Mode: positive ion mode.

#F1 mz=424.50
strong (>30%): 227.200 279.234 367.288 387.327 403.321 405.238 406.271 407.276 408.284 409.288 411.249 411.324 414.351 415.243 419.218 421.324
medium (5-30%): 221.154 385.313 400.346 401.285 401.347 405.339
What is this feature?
Likely siloxane background ion. This scan alone may not settle the call. (p = 0.93). Elutes at 19.4 min.

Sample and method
Species: Homo sapiens
MS platform: TripleTOF 5600+
This injection: method: SWATH positive mode; clinical group: NASH with hepatocellular carcinoma; material: serum
Project: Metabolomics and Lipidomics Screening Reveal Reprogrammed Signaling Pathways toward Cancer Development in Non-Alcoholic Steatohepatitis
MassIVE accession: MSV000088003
